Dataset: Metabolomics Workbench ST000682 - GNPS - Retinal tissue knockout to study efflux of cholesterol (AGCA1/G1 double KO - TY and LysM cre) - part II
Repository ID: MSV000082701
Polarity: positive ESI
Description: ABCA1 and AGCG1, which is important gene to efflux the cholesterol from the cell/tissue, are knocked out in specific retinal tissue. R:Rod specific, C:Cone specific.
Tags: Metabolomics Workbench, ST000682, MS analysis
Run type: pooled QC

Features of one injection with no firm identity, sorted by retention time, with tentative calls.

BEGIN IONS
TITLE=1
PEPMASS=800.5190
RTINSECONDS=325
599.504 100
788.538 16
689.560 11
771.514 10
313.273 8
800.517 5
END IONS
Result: Tentatively the lipid PC 36:6 (C44H76NO8P, [M+Na]+). Another ion of the same compound would help confirm this.
Fragment ions: 313.273 C19H37O3+; 599.504 C39H67O4+; 771.514 C43H75NNaO7P+•; 800.517 precursor

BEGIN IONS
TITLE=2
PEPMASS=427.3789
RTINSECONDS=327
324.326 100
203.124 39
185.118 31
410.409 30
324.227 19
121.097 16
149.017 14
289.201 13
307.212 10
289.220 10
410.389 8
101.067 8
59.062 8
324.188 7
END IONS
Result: Tentative composition C26H51O4+. Some main peaks are unassigned, so the spectrum may be mixed.

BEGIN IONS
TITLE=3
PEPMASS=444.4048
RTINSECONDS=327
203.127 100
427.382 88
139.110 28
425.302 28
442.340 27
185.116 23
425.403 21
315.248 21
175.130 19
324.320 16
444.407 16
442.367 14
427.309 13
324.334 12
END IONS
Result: Composition C26H54NO4+; not identified further. A better scan would help confirm this.

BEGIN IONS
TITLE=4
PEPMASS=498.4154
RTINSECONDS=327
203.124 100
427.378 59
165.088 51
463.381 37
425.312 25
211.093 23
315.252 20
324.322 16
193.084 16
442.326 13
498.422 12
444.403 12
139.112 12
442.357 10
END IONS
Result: Composition C29H56NO5+; not identified further. A better scan would help confirm this.

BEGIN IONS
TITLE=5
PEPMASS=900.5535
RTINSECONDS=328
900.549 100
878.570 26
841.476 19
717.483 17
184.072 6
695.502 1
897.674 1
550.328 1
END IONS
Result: Tentative composition C52H80NNaO8P+.
Fragment ions: 841.476 C49H71NaO8P+ loss of C3H9N; 900.549 precursor

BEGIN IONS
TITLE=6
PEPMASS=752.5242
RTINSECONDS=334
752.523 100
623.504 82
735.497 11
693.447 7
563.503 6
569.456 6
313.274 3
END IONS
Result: Likely CCC=CCC=CCC=CCC=CCC=CCC=CCCC(=O)OC(COC(=O)CCCCCCCCCCCCCCC)COP(=O)(O)OC or a close isomer (C42H71O8P, [M+NH4]+).
Fragment ions: 563.503 C36H67O4+; 693.447 C39H66O8P+ loss of C3H9N; 735.497 C42H72O8P+ loss of NH3; 752.523 precursor

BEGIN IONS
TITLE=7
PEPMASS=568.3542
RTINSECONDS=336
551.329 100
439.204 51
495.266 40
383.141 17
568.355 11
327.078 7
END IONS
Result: C34H51NO4P+; most likely C34H47O4P as [M+NH4]+. No structure assigned.
Chance of each structure for C34H47O4P [M+NH4]+: bis(2,4-ditert-butylphenyl) phenyl phosphate, CC(C)(C)c1ccc(OP(=O)(Oc2ccccc2)Oc2ccc(C(C)(C)C)cc2C(C)(C)C)c(C(C)(C)C)c1, p=0.22; CC(C)(C)c1ccc(OP(=O)(Oc2ccc(C(C)(C)C)cc2)Oc2ccc(C(C)(C)C)cc2C(C)(C)C)cc1 (in silico), p=0.12; other, p=0.66
Fragment ions: 327.078 C18H16O4P+; 383.141 C22H24O4P+; 439.204 C26H32O4P+; 495.266 C30H40O4P+ loss of C4H11N; 551.329 C34H48O4P+ loss of NH3; 568.355 precursor

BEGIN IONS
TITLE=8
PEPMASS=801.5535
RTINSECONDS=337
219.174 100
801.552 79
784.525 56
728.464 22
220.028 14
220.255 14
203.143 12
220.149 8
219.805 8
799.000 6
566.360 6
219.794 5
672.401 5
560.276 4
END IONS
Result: Tentatively Irganox 3114, CC(C)(C)c1cc(Cn2c(=O)n(Cc3cc(C(C)(C)C)c(O)c(C(C)(C)C)c3)c(=O)n(Cc3cc(C(C)(C)C)c(O)c(C(C)(C)C)c3)c2=O)cc(C(C)(C)C)c1O (C48H69N3O6, [M+NH4]+). Likely class: Benzene and substituted derivatives.
Chance of each structure for C48H69N3O6 [M+NH4]+: Irganox 3114, CC(C)(C)c1cc(Cn2c(=O)n(Cc3cc(C(C)(C)C)c(O)c(C(C)(C)C)c3)c(=O)n(Cc3cc(C(C)(C)C)c(O)c(C(C)(C)C)c3)c2=O)cc(C(C)(C)C)c1O, p=0.66; other, p=0.34
Fragment ions: 203.143 C14H19O+; 219.174 C15H23O+; 560.276 C32H38N3O6+; 672.401 C40H54N3O6+; 728.464 C44H62N3O6+ loss of C4H11N; 784.525 C48H70N3O6+ loss of NH3; 801.552 precursor

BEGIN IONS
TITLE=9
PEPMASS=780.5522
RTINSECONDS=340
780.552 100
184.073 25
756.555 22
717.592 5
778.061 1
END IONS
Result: C44H79NO8P+; most likely C44H78NO8P as [M+H]+. No structure assigned.

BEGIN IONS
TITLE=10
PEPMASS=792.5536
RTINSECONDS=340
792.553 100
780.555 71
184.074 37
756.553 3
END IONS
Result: Tentative composition C45H79NO8P+.
Fragment ions: 184.074 C5H15NO4P+; 792.553 precursor

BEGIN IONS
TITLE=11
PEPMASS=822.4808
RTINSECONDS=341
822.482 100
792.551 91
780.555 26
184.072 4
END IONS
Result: Tentative composition C48H69KN3O6+. Another ion of the same compound would help confirm this. Some main peaks are unassigned, so the spectrum may be mixed.

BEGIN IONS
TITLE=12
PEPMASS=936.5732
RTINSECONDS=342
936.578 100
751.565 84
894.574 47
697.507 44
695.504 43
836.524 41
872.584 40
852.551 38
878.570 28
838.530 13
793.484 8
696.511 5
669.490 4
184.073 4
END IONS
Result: Probably PS 48:12, C54H82NO10P, as [M+H]+. A better scan would help confirm this.
Fragment ions: 184.073 C5H15NO4P+; 696.511 C43H71NO4P+; 836.524 C49H75NO8P+; 852.551 C50H79NO8P+ loss of C4H4O2; 878.570 C52H81NO8P+ loss of C2H2O2; 894.574 C53H83O9P+•; 936.578 precursor

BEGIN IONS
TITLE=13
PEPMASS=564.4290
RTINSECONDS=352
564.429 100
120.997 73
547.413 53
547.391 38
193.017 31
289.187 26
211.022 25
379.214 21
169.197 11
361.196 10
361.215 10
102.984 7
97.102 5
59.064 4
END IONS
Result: Composition C30H62NO6S+; not identified further. A better scan would help confirm this.

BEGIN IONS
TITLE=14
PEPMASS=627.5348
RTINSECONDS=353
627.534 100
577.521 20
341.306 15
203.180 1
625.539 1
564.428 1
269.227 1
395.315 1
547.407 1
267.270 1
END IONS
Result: C41H71O4+; most likely C41H72O5 as [M+H-H2O]+. No structure assigned.
Fragment ions: 203.180 C15H23+; 269.227 C20H29+; 341.306 C21H41O3+; 395.315 C24H43O4+; 577.521 C37H69O4+ loss of C4H2; 627.534 precursor

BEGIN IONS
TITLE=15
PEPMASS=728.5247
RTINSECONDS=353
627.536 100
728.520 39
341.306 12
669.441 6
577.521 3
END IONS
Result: Tentatively the lipid PC 30:0 (C38H76NO8P, [M+Na]+). A better scan would help confirm this.
Fragment ions: 341.306 C21H41O3+; 728.520 precursor

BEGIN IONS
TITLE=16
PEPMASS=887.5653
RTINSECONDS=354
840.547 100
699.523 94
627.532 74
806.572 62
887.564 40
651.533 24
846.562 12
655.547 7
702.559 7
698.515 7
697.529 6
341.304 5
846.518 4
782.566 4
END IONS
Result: Tentatively the lipid PI 38:4 (C47H83O13P, [M+H]+).
Fragment ions: 341.304 C21H41O3+; 627.532 C41H71O4+; 697.529 C44H74O4P+; 840.547 C46H81O11P+•; 846.562 C45H83O12P+•; 887.564 precursor

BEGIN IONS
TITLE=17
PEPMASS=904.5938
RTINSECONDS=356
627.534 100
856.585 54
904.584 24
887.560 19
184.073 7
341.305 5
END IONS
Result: Tentative composition C47H87NO13P+.
Fragment ions: 184.073 C5H15NO4P+; 341.305 C21H41O3+; 627.534 C41H71O4+; 887.560 C47H84O13P+ loss of NH3; 904.584 precursor

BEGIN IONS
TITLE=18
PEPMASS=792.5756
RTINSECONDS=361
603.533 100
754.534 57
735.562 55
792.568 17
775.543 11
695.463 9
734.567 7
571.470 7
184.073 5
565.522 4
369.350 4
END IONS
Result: Composition C42H83NO10P+; not identified further.

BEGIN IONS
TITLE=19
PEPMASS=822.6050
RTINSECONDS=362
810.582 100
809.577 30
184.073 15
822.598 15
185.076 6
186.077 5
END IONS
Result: Tentative composition C47H85NO8P+. A better scan would help confirm this. Some main peaks are unassigned, so the spectrum may be mixed.

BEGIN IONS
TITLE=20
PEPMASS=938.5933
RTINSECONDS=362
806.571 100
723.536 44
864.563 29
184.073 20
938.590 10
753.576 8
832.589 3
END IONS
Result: Tentatively the lipid PS 48:11 (C54H84NO10P, [M+H]+).
Fragment ions: 184.073 C5H15NO4P+; 938.590 precursor

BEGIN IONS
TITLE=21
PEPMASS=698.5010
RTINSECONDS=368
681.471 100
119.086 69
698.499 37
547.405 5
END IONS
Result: Tentative composition C42H68NO7+.
Chance of each structure for C42H64O7 [M+NH4]+: CCCCCCCCCCCCCCCCCC(=O)OCC(O)C1OC(c2ccc(C)c(C)c2)OC2COC(c3ccc(C)c(C)c3)OC21, p=0.14; other, p=0.86
Fragment ions: 119.086 C9H11+; 681.471 C42H65O7+ loss of NH3; 698.499 precursor

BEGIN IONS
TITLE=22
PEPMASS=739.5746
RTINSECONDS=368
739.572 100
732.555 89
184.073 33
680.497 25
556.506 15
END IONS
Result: Tentative composition C40H81N2NaO6P+.

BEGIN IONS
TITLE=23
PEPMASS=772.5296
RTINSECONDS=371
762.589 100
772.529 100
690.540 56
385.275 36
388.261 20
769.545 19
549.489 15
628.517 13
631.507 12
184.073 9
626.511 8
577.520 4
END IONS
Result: Tentative composition C45H75NO7P+.

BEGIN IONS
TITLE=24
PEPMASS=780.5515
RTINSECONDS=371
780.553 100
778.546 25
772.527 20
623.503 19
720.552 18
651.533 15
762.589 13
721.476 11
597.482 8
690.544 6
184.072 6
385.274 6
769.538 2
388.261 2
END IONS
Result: Tentative composition C42H80NNaO8P+.

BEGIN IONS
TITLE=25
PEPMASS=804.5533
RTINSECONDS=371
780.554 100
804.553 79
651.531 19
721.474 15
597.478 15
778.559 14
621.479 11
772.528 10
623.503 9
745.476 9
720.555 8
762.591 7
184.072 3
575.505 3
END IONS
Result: C44H80NNaO8P+; most likely C44H80NO8P as [M+Na]+. No structure assigned. Likely class: Glycerophospholipids.
Fragment ions: 721.474 C39H71NaO8P+ loss of C5H9N; 745.476 C41H71NaO8P+ loss of C3H9N; 772.528 C43H76NNaO7P+ loss of CH4O; 804.553 precursor

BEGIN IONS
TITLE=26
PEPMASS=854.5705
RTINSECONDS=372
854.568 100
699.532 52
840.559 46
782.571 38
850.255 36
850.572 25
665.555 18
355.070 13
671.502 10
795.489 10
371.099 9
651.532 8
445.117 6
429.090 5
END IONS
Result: Tentative composition C50H81NO8P+. A better scan would help confirm this.

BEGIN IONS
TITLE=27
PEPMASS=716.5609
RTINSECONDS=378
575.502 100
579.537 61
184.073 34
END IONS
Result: C40H79NO7P+; most likely C40H78NO7P as [M+H]+. No structure assigned. Likely class: Glycerophospholipids.
Fragment ions: 184.073 C5H15NO4P+; 575.502 C37H67O4+; 579.537 C37H71O4+

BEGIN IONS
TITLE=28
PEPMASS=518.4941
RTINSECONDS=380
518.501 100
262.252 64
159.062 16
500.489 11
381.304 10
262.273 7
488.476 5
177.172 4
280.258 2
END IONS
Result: Ranked ion formulas (unconfirmed): C34H64NO2+ 0.12.

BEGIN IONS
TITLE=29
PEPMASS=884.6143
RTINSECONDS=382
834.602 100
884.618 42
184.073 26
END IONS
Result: Tentative composition C52H87NO8P+. A better scan would help confirm this.
Fragment ions: 184.073 C5H15NO4P+; 834.602 C48H85NO8P+ loss of C4H2; 884.618 precursor
